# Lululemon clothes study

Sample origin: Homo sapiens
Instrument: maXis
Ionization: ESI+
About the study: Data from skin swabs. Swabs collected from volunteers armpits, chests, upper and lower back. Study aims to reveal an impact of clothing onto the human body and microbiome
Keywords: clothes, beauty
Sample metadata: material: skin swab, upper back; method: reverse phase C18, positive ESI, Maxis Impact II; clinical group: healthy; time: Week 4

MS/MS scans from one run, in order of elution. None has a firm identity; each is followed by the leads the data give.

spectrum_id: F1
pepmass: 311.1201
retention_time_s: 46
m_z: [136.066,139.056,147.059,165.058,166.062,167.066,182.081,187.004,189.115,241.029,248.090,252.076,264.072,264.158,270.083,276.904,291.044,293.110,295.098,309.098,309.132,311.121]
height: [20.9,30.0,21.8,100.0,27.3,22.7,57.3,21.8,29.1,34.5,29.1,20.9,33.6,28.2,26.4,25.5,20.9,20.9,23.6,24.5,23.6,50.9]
annotation: [null,"C11H7+",null,null,null,"C4H11N2O5+","C9H12NO3+",null,null,null,"C13H14NO4+",null,null,null,null,null,null,"C14H17N2O5+",null,null,null,"C14H19N2O6+ (precursor)"]
ID: Tentatively Glutamyltyrosine, NC(CCC(=O)NC(Cc1ccc(O)cc1)C(=O)O)C(=O)O or a related isomer (C14H18N2O6, [M+H]+). A better scan would help confirm this.
Possible structures for C14H18N2O6 [M+H]+ (probability): Glutamyltyrosine, NC(CCC(=O)NC(Cc1ccc(O)cc1)C(=O)O)C(=O)O 0.31; alpha-Glutamyl-Tyrosine, NC(CCC(=O)O)C(=O)NC(Cc1ccc(O)cc1)C(=O)O 0.06; not listed 0.63

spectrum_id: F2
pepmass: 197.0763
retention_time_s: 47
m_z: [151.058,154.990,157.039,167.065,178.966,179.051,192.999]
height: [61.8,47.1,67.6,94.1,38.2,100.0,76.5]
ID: Tentative composition C8H14NaO4+. A better scan would help confirm this.

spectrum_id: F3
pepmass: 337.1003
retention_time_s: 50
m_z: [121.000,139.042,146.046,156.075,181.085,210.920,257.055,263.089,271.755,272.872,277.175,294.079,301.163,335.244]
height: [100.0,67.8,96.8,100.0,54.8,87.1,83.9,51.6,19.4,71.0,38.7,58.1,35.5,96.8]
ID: Tentative composition C18H18NaO5+. This ion alone may not settle the call.

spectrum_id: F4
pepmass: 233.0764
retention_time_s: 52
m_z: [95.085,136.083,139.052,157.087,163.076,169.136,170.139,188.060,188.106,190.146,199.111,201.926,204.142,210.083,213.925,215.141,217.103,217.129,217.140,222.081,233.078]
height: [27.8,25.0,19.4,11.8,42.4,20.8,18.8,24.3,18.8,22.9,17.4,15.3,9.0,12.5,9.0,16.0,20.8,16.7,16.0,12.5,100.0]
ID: Tentative composition C11H14NaO4+. This ion alone may not settle the call.

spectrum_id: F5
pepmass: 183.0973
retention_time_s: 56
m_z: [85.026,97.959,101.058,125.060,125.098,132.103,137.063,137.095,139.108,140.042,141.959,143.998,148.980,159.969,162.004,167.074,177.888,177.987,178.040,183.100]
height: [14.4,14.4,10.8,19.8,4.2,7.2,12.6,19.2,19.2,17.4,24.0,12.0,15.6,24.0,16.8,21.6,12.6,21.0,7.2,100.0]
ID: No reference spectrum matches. No confident formula. Losses from the precursor: CO2 to 139.108.

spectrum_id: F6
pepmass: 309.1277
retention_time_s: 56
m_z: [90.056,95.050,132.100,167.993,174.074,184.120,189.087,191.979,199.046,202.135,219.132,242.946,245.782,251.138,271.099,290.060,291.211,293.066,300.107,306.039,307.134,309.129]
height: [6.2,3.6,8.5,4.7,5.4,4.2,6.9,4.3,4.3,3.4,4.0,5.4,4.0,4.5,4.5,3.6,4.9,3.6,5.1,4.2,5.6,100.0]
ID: Tentative composition C14H22NaO6+. This ion alone may not settle the call.

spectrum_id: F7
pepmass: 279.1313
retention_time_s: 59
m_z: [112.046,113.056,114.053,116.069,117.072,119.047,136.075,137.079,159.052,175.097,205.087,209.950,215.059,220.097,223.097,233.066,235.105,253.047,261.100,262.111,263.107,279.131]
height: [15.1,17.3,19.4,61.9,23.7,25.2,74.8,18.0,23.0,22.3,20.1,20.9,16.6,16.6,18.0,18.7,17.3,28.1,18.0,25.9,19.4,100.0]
annotation: [null,null,"C5H8NO2+","C5H10NO2+",null,"C8H7O+","C8H10NO+",null,null,"C8H15O4+","C12H13O3+",null,null,"C12H14NO3+","C12H15O4+",null,null,null,null,null,null,"C14H19N2O4+ (precursor)"]
ID: Tentatively tyrosyl-proline, NC(Cc1ccc(O)cc1)C(=O)N1CCCC1C(=O)O or a related isomer (C14H18N2O4, [M+H]+). A better scan would help confirm this.
Possible structures for C14H18N2O4 [M+H]+ (probability): tyrosyl-proline, NC(Cc1ccc(O)cc1)C(=O)N1CCCC1C(=O)O 0.27; not listed 0.73

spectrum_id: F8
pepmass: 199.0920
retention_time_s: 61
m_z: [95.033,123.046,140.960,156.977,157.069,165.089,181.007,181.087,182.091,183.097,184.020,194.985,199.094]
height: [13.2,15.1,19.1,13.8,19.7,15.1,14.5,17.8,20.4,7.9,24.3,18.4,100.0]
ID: Tentative composition C8H16NaO4+. This ion alone may not settle the call.

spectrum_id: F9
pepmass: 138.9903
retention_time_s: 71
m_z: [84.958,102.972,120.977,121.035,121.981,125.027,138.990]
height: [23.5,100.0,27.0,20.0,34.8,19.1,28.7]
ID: Reads as inorganic or metal-containing ion. A better scan would help confirm this.

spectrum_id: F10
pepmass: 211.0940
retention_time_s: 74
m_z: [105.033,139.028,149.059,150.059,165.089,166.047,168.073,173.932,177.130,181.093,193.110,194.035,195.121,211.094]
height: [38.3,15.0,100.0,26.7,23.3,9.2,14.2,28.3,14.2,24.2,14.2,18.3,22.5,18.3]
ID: Composition C11H15O4+; not identified further. A better scan would help confirm this.

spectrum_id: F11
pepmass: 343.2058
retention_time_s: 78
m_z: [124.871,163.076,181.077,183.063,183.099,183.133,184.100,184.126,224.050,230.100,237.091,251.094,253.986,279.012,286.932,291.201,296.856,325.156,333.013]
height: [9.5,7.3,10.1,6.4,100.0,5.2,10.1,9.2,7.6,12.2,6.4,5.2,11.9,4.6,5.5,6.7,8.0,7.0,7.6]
annotation: [null,"C10H11O2+",null,"C7H12NaO4+","C8H16NaO3+",null,null,null,null,null,null,null,null,null,null,null,null,null,null]
ID: Composition C16H32NaO6+; not identified further. A better scan would help confirm this.

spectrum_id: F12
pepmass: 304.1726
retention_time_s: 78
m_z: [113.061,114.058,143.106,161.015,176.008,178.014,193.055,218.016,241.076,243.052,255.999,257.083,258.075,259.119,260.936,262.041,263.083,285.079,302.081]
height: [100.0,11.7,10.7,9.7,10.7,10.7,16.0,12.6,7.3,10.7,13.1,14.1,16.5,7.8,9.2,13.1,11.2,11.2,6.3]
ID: Tentative composition C14H26NO6+. A better scan would help confirm this. Much of the strong signal is not assigned to this ion.

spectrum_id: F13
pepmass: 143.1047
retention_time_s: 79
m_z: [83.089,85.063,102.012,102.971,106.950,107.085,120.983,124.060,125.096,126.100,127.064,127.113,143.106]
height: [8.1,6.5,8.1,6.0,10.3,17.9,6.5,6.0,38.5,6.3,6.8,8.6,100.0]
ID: Tentative composition C8H15O2+. A better scan would help confirm this.

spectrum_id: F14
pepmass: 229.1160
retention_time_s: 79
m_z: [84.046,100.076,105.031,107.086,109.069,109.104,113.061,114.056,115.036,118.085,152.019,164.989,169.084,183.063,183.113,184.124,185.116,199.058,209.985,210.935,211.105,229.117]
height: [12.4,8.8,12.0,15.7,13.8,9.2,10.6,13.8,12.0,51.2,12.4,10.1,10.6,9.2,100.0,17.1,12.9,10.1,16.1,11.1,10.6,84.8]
annotation: ["C4H6NO+","C5H10NO+","C2H5N2O3+","C8H11+",null,null,"C6H9O2+","C5H8NO2+",null,"C5H12NO2+",null,null,"C9H13O3+",null,"C9H15N2O2+",null,null,null,null,null,null,"C10H17N2O4+ (precursor)"]
ID: Tentatively Pyroglutamylvaline, CC(C)C(NC(=O)C1CCC(=O)N1)C(=O)O or a related isomer (C10H16N2O4, [M+H]+). Class: Carboxylic acids and derivatives. A better scan would help confirm this.
Possible structures for C10H16N2O4 [M+H]+ (probability): Pyroglutamylvaline, CC(C)C(NC(=O)C1CCC(=O)N1)C(=O)O 0.47; not listed 0.53

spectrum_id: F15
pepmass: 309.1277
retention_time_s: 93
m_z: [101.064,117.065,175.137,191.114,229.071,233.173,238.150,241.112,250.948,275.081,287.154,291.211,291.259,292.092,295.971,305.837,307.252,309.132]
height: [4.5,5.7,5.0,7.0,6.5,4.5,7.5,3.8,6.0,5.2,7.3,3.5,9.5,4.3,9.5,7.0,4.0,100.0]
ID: Tentative composition C14H22NaO6+. This ion alone may not settle the call.

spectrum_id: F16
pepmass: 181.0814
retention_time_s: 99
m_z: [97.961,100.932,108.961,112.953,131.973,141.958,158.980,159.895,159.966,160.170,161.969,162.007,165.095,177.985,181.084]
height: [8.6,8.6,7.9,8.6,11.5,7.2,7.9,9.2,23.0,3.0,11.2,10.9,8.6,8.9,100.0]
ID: Reads as inorganic or metal-containing ion. A better scan would help confirm this.

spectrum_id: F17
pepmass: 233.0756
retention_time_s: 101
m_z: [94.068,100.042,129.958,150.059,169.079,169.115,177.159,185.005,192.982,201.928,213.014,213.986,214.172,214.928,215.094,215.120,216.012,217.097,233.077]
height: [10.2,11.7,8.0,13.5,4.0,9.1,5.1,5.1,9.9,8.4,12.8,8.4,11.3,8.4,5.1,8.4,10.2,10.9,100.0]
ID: Tentative composition C11H14NaO4+. This ion alone may not settle the call.

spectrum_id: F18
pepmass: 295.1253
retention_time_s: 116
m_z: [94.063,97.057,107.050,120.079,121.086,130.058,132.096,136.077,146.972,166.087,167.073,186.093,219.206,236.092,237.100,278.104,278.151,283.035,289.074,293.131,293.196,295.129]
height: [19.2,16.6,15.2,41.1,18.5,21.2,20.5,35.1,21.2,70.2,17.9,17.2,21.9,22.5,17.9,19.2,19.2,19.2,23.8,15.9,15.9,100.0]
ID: Composition C14H19N2O5+; not identified further. A better scan would help confirm this.

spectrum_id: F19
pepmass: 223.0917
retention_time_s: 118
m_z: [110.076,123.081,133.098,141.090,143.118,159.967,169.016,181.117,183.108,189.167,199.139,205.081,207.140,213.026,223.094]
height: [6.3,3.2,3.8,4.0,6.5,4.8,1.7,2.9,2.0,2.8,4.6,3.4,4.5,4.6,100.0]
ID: Tentative composition C10H16NaO4+. A better scan would help confirm this.

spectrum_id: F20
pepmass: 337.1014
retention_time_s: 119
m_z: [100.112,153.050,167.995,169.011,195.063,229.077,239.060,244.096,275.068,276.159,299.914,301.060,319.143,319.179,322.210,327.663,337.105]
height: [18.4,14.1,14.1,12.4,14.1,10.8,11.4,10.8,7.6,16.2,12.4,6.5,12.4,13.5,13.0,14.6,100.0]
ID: Tentative composition C18H18NaO5+. This ion alone may not settle the call.

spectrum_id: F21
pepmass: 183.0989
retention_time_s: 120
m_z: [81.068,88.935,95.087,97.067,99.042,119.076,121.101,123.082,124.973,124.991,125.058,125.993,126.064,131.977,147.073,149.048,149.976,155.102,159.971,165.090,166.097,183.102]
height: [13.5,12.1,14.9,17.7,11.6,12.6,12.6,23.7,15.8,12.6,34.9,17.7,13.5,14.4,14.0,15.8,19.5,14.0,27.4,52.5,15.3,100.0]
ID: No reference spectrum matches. No confident formula. Losses from the precursor: H2O to 165.090. Fragments with one fitting formula: 95.087 C7H11+.

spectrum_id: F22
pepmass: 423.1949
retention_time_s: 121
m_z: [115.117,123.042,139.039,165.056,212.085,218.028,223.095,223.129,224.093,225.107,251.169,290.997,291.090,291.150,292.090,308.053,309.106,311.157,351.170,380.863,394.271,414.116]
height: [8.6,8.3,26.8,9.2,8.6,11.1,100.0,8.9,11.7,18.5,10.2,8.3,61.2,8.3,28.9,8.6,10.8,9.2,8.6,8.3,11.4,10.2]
annotation: [null,null,"C7H7O3+","C9H9O3+",null,null,null,"C11H20NaO3+",null,"C10H18NaO4+",null,null,null,null,null,null,null,null,null,null,null,null]
ID: Tentative composition C20H32NaO8+. A better scan would help confirm this.
